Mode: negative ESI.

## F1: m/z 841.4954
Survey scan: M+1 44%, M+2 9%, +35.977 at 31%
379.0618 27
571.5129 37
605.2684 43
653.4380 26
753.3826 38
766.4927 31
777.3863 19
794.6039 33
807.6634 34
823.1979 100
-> Ion formula probably C44H73O15-. This ion alone may not settle the call. Much of the strong signal is not assigned to this ion. It comes off at 5151 s. CE 35.

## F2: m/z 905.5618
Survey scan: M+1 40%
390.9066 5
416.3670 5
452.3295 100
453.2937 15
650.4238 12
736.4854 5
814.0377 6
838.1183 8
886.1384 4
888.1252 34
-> Tentatively the lipid LPE 16:0 (C21H44NO7P, [2M-H]-). This ion alone may not settle the call. It comes off at 5045 s. CE 35.
Peak formulas, by exact mass: 452.3295: C26H47NO3P-

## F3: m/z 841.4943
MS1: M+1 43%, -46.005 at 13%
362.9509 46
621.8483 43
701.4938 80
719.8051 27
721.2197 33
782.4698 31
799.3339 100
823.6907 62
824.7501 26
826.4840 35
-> Ion formula probably C44H73O15-. This ion alone may not settle the call. Much of the strong signal is not assigned to this ion. It comes off at 5126 s. CE 35.

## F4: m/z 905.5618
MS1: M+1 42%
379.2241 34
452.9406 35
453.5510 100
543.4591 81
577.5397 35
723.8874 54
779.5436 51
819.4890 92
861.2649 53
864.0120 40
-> Ion formula probably C42H87N2O14P2-. This ion alone may not settle the call. It comes off at 5051 s. CE 35.

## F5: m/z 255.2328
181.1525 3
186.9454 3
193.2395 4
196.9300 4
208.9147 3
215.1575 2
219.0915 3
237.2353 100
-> Ion formula probably C16H31O2-. Much of the strong signal is not assigned to this ion. It comes off at 5054 s. CE 35.

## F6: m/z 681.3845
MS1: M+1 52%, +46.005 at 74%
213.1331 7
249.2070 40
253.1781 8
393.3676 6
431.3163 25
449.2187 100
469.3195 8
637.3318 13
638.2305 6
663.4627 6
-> Ion formula probably C36H57O12-. It comes off at 5139 s. CE 35.
Peak formulas, by exact mass: 449.2187: C24H33O8-; 431.3163: C27H43O4-; 249.2070: C13H29O4-

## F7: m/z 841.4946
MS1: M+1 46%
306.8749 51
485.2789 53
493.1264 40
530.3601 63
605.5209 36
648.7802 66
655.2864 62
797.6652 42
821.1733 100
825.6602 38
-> Ion formula probably C44H73O15-. This ion alone may not settle the call. Much of the strong signal is not assigned to this ion. It comes off at 5124 s. CE 35.

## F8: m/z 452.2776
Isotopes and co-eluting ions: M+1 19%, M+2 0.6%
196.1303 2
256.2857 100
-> Ion formula probably C21H43NO7P-. It comes off at 5046 s. CE 35.

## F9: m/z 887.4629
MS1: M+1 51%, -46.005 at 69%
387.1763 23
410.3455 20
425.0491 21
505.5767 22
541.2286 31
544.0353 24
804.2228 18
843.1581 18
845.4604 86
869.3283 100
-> Ion formula probably C44H71O18-. Much of the strong signal is not assigned to this ion. It comes off at 5060 s. CE 35.

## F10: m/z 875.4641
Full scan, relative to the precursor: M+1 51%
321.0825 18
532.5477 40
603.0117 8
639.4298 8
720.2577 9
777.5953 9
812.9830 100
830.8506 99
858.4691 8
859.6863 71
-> Ion formula probably C43H71O18-. Much of the strong signal is not assigned to this ion. It comes off at 5159 s. CE 35.

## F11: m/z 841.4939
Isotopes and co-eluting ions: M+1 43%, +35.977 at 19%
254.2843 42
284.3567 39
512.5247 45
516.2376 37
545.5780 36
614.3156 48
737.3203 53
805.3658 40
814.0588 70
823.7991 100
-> Ion formula probably C44H73O15-. This ion alone may not settle the call. Much of the strong signal is not assigned to this ion. It comes off at 5113 s. CE 35.

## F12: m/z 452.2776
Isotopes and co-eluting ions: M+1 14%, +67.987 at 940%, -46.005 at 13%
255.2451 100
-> Ion formula probably C21H43NO7P-. This scan alone may not settle the call. It comes off at 5028 s. CE 35.

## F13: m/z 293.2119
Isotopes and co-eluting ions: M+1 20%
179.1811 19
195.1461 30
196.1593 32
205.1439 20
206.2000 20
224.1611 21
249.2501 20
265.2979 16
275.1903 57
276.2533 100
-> Ion formula probably C18H29O3-. Much of the strong signal is not assigned to this ion. It comes off at 5028 s. CE 35.

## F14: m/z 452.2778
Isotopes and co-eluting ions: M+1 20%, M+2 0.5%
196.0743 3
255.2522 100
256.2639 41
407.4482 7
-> Ion formula probably C21H43NO7P-. This scan alone may not settle the call. It comes off at 5071 s. CE 35.

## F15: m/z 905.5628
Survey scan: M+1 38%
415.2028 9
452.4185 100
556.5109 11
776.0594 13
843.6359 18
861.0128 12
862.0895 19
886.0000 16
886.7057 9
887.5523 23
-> Ion formula probably C42H87N2O14P2-. This ion alone may not settle the call. It comes off at 5043 s. CE 35.

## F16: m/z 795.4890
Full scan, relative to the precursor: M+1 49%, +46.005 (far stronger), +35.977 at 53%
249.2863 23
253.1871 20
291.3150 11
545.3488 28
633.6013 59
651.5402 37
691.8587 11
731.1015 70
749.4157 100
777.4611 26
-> Ion formula probably C43H71O13-. Much of the strong signal is not assigned to this ion. It comes off at 5095 s. CE 35.

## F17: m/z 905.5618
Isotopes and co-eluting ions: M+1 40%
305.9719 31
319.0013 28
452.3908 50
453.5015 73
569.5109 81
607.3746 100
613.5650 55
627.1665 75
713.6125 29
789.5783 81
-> Tentatively the lipid LPE 16:0 (C21H44NO7P, [2M-H]-). This ion alone may not settle the call. It comes off at 5049 s. CE 35.
Peak formulas, by exact mass: 789.5783: C40H87O10P2-; 452.3908: C31H50NO-; 319.0013: C14H8O7P-

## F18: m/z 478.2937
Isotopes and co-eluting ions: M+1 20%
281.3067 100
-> Ion formula probably C23H45NO7P-. This scan alone may not settle the call. It comes off at 5174 s. CE 35.

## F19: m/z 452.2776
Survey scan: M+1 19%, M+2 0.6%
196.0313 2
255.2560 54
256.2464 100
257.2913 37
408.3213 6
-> The ion is C21H43NO7P-. This scan alone may not settle the call. It comes off at 5044 s. CE 35.

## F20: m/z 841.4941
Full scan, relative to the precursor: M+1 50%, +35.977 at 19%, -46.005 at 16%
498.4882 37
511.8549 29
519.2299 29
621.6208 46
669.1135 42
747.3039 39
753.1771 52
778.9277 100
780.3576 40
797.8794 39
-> Ion formula probably C44H73O15-. This ion alone may not settle the call. Much of the strong signal is not assigned to this ion. It comes off at 5116 s. CE 35.

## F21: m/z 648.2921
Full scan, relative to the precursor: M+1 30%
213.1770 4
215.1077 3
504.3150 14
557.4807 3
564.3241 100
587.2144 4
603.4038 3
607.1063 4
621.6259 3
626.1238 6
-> No annotation. It comes off at 5074 s. CE 35.

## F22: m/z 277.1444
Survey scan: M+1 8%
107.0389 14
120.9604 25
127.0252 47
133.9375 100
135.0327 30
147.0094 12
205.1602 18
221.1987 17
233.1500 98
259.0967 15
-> Ion formula probably C16H21O4-. Much of the strong signal is not assigned to this ion. It comes off at 5108 s. CE 35.

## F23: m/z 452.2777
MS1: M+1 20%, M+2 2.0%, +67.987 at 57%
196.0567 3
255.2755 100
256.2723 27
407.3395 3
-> Ion formula probably C21H43NO7P-. This scan alone may not settle the call. It comes off at 5036 s. CE 35.

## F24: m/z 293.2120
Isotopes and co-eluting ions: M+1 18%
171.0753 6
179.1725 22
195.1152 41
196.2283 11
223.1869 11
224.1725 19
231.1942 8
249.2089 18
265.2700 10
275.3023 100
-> Ion formula probably C18H29O3-. This scan alone may not settle the call. Much of the strong signal is not assigned to this ion. It comes off at 5038 s. CE 35.

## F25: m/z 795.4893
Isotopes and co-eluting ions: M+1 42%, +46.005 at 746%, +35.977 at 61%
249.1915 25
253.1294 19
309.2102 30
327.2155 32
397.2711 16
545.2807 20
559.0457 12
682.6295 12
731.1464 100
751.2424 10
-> Ion formula probably C43H71O13-. This scan alone may not settle the call. Much of the strong signal is not assigned to this ion. It comes off at 5126 s. CE 35.

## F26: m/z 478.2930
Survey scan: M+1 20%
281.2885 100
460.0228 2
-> Ion formula probably C23H45NO7P-. This scan alone may not settle the call. It comes off at 5172 s. CE 35.

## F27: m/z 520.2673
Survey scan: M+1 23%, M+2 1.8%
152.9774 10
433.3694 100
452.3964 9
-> Ion formula probably C24H43NO9P-. This scan alone may not settle the call. Much of the strong signal is not assigned to this ion. It comes off at 5038 s. CE 35.

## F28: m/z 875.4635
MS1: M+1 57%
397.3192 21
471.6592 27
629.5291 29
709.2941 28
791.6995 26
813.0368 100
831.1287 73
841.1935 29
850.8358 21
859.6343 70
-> Ion formula probably C43H71O18-. Much of the strong signal is not assigned to this ion. It comes off at 5110 s. CE 35.

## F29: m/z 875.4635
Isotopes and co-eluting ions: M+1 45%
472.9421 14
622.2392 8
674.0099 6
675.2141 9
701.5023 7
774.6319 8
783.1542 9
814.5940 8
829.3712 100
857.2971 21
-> Ion formula probably C43H71O18-. Much of the strong signal is not assigned to this ion. It comes off at 5172 s. CE 35.

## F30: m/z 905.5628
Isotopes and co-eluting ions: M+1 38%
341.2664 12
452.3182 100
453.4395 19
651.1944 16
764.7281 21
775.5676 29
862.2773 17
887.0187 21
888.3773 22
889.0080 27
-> Ion formula probably C42H87N2O14P2-. This ion alone may not settle the call. It comes off at 5043 s. CE 35.

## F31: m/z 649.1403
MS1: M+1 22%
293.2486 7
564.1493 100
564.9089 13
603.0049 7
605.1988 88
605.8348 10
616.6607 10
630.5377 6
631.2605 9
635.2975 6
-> Ion formula probably C29H29O17-. This scan alone may not settle the call. Much of the strong signal is not assigned to this ion. It comes off at 5088 s. CE 35.

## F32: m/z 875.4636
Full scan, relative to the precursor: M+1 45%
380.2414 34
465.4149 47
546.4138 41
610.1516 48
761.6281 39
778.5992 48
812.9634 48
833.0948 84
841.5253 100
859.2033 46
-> Ion formula probably C43H71O18-. Much of the strong signal is not assigned to this ion. It comes off at 5161 s. CE 35.

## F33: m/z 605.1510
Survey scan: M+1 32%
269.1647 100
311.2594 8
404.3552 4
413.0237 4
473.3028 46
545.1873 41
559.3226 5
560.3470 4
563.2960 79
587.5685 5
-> Ion formula probably C28H29O15-. This scan alone may not settle the call. Much of the strong signal is not assigned to this ion. It comes off at 5114 s. CE 35.

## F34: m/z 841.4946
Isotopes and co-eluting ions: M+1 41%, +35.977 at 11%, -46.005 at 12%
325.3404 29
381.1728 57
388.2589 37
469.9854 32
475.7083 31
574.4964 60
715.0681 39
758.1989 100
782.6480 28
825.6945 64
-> Ion formula probably C44H73O15-. This ion alone may not settle the call. Much of the strong signal is not assigned to this ion. It comes off at 5118 s. CE 35.

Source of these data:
Listed for the study as a whole: Petroselinum crispum, blank sample
Instrument: LTQ-FT (Thermo Fisher Scientific)
Sample metadata: cultivar: Paramount; organism: Petroselinum crispum; treatment: cultivation shelf grown; tissue: shoot
Study: LC-MS analysis of parsley
